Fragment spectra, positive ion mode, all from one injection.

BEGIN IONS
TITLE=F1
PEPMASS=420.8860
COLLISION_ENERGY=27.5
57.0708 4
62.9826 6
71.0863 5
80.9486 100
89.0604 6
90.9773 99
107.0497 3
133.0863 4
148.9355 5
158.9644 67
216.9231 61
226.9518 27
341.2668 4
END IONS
Reads as inorganic or metal-containing ion. It comes off at 28.5 min.

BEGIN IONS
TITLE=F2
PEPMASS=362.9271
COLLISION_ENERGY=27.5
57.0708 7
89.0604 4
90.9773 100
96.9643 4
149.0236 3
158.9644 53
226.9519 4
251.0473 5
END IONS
Reads as salt cluster ion (C5H5O10Na6+). It comes off at 28.5 min.

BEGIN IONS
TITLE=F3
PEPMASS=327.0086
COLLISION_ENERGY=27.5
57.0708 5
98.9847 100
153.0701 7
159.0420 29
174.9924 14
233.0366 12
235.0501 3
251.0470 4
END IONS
Best ion formula, uncertain: C9H19Cl3O4P+. The spectrum may be mixed. It comes off at 28.4 min.

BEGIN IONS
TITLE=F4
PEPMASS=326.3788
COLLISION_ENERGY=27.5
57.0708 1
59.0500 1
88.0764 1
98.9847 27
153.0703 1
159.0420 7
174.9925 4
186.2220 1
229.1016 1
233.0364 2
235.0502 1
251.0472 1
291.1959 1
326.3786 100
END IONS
Best ion formula, uncertain: C22H48N+. It comes off at 28.3 min.

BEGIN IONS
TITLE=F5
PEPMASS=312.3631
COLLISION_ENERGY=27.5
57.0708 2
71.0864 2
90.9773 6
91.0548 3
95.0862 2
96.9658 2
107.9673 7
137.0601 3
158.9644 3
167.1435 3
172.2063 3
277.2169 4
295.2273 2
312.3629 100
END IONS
Best ion formula, uncertain: C21H46N+. The call may need more than this one scan. The spectrum may be mixed. It comes off at 28.5 min.

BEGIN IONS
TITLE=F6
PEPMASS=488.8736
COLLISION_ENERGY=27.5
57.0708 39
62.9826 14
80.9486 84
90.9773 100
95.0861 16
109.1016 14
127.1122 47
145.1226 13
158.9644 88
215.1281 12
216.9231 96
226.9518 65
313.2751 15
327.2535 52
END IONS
Reads as inorganic or metal-containing ion. It comes off at 28.4 min.

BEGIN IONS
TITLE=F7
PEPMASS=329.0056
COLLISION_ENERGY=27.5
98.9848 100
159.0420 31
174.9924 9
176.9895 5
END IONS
Best ion formula, uncertain: C9H19Cl3O4P+. What was isolated is the M+2 isotope of that ion. It comes off at 28.4 min.

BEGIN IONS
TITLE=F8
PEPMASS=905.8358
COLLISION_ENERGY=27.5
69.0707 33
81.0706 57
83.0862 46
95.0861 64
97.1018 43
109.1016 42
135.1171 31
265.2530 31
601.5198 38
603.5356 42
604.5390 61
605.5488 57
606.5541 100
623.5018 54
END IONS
Small ions: 109.1016 C8H13+, 97.1018 C7H13+, 95.0861 C7H11+, 83.0862 C6H11+, 81.0706 C6H9+, 69.0707 C5H9+. The spectrum may be mixed. It comes off at 28.5 min.

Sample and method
Organism: Homo sapiens
Mass spectrometer: Thermo Q Exactive Orbitrap
Sample metadata: clinical group: healthy; material: adipose tissue; extract: hexane phase (neutral lipids); sample source: Gluteal WAT; extraction phase: HEX
Title: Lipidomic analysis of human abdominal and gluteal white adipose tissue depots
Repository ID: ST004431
